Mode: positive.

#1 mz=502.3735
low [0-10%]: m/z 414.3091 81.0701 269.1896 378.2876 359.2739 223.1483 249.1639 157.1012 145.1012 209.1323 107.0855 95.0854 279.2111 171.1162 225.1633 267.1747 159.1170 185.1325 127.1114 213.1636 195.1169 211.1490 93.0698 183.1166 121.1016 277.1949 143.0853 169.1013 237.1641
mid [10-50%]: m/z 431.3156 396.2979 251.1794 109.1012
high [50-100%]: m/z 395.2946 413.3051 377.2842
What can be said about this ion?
Likely formula C27H48O7 ([M+NH4]+, ion C27H52NO7+). Much of the strong signal is not assigned to this ion. RT 3.4 min.

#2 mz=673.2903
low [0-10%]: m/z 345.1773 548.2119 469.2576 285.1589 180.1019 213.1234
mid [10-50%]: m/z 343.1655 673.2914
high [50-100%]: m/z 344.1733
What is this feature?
Tentative formulas, best first: C41H41N2O7+, score 0.09. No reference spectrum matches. RT 3.4 min.

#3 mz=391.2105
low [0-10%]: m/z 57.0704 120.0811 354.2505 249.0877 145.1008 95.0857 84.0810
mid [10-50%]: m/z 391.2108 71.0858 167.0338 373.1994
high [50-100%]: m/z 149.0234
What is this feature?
Neutral losses: H2O to 373.1994. Likely formula C20H32O6 ([M+Na]+, ion C20H32NaO6+). This scan alone may not settle the call. Estimated probability 0.79. RT 3.5 min.

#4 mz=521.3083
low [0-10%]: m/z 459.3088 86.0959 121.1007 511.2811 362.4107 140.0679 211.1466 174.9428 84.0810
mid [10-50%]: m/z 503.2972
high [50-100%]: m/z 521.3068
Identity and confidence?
Neutral losses: H2O to 503.2972. By mass alone: 121.1007 C9H13+, 86.0959 C5H12N+, 84.0810 C5H10N+. No confident formula. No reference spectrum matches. RT 3.5 min.

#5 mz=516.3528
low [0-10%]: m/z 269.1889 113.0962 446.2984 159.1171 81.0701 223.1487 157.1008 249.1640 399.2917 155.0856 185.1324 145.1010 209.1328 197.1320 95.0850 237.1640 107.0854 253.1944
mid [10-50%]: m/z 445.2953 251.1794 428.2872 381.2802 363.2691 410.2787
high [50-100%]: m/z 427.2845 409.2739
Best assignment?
Peaks explained: 445.2953 C27H41O5+, 427.2845 C27H39O4+, 251.1794 C19H23+. Likely formula C27H46O8 ([M+NH4]+, ion C27H50NO8+). Class: Steroids and steroid derivatives. Estimated probability 0.88. RT 3.5 min.

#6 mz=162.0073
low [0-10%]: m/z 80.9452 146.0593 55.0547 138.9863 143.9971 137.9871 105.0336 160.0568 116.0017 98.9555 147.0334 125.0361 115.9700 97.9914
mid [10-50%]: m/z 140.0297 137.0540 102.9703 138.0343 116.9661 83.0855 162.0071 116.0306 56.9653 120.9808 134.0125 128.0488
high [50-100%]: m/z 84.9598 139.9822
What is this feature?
Reads as inorganic or metal-containing ion. Estimated probability 0.80. RT 3.5 min.

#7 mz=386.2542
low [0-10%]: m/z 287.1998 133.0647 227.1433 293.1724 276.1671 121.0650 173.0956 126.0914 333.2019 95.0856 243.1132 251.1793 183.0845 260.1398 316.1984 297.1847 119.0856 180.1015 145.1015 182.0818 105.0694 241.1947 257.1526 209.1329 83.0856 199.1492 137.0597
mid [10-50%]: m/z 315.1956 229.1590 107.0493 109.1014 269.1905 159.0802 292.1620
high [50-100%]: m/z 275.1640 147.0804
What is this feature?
Tentative composition C20H36NO6+. This ion alone may not settle the call. Estimated probability 0.60. RT 3.5 min.

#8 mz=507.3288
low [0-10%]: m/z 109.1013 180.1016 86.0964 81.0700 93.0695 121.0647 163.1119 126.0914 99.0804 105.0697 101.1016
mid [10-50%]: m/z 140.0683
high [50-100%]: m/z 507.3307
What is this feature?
By mass alone: 109.1013 C8H13+, 86.0964 C5H12N+, 81.0700 C6H9+. No confident formula. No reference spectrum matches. RT 3.4 min.

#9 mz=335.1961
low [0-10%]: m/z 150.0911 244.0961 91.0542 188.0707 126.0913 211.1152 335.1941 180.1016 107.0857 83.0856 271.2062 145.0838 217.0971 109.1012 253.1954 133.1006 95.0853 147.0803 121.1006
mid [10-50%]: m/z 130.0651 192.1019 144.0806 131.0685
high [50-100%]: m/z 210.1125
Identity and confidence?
Tentative composition C18H27N2O4+. This ion alone may not settle the call. Estimated probability 0.59. RT 3.5 min.

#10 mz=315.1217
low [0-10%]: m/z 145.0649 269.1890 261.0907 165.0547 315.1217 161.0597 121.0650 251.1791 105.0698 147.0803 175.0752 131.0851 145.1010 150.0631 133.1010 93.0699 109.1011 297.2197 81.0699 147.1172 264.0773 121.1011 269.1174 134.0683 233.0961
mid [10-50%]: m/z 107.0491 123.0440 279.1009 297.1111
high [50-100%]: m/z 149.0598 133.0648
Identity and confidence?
Neutral losses: H2O to 297.1111, 2 H2O to 279.1009. Fragments: 297.1111 C18H17O4+, 279.1009 C18H15O3+, 149.0598 C9H9O2+, 133.0648 C9H9O+, 123.0440 C7H7O2+, 107.0491 C7H7O+. Likely formula C18H18O5 ([M+H]+, ion C18H19O5+). Class: Furanoid lignans. Estimated probability 0.97. RT 3.6 min.
Chance of each structure for C18H18O5 [M+H]+: 4-Hydroxyenterolactone, O=C1OCC(Cc2cccc(O)c2)C1Cc1ccc(O)c(O)c1, p=0.23; 4'-Hydroxyenterolactone, O=C1OCC(Cc2ccc(O)c(O)c2)C1Cc1cccc(O)c1, p=0.20; 5-Hydroxyenterolactone, O=C1OCC(Cc2cccc(O)c2)C1Cc1cc(O)cc(O)c1, p=0.06; 2'-Hydroxyenterolactone, O=C1OCC(Cc2cccc(O)c2O)C1Cc1cccc(O)c1, p=0.05; none of these, p=0.46

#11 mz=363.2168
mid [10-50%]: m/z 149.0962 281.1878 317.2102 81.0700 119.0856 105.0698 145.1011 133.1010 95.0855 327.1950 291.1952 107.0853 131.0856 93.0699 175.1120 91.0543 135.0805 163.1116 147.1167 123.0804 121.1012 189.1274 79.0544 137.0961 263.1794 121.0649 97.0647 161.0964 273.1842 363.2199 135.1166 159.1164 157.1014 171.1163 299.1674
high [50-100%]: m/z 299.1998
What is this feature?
Neutral losses: 2 H2O to 327.1950, CH2O2 + H2O to 299.1998. Fragment formulas: 299.1998 C20H27O2+, 149.0962 C10H13O+. Likely formula C21H30O5 ([M+H]+, ion C21H31O5+). Estimated probability 0.77. RT 3.5 min.

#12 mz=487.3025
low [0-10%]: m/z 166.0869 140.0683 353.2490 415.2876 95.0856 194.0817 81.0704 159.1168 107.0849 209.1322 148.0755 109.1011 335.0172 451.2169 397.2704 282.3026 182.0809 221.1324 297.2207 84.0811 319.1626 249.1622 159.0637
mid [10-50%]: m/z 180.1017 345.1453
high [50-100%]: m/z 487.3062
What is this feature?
By mass alone: 166.0869 C9H12NO2+, 95.0856 C7H11+, 81.0704 C6H9+. No confident formula. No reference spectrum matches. RT 3.6 min.

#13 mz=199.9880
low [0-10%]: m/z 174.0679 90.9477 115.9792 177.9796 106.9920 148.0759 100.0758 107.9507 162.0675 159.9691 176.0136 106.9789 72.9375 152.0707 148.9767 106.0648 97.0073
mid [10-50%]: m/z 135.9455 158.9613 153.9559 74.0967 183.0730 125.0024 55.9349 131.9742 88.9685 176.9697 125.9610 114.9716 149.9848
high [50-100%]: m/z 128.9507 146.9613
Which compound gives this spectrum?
Reads as inorganic or metal-containing ion. Estimated probability 0.80. RT 3.5 min.

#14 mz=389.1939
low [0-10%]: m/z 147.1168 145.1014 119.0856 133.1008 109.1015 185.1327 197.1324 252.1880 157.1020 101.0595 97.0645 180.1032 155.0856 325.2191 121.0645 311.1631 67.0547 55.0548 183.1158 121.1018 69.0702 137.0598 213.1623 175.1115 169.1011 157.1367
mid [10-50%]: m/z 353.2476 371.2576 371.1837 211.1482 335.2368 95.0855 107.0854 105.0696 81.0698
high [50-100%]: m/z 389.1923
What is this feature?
Neutral losses: H2O to 371.1837, C6H8O6 to 213.1623. Fragment formulas: 371.1837 C20H28NaO5+, 211.1482 C16H19+, 95.0855 C7H11+. Likely formula C20H30O6 ([M+Na]+, ion C20H30NaO6+). Estimated probability 0.83. RT 3.5 min.

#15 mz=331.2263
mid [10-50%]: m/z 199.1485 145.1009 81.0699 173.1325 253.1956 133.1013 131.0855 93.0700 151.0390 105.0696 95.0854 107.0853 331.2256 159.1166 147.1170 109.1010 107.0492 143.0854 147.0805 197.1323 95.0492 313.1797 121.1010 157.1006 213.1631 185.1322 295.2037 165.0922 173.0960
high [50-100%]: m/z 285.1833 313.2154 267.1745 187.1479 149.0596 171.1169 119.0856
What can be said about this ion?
Neutral losses: H2O to 313.2154. Peaks explained: 313.2154 C21H29O2+, 267.1745 C19H23O+, 187.1479 C14H19+, 149.0596 C9H9O2+. Ion formula C21H31O3+; adduct and structure open. Estimated probability 1.00. RT 3.6 min.

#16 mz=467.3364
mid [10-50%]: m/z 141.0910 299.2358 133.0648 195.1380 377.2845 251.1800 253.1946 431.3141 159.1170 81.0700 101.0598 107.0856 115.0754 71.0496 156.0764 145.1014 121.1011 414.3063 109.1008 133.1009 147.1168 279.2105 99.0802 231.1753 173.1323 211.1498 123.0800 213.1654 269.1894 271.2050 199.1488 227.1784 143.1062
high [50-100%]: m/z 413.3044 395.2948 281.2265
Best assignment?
Neutral losses: 2 H2O to 431.3141, 3 H2O to 413.3044. Assigned ions: 413.3044 C27H41O3+, 395.2948 C27H39O2+, 141.0910 C8H13O2+, 133.0648 C9H9O+. Likely formula C27H46O6 ([M+H]+, ion C27H47O6+). Class: Steroids and steroid derivatives. Estimated probability 0.90. RT 3.4 min.

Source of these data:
Species: Rattus norvegicus
Acquired on: maXis
Material: feces
Method: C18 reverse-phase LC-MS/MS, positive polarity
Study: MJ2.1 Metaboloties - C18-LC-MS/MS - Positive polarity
Keywords: MJ2.1 metabolites
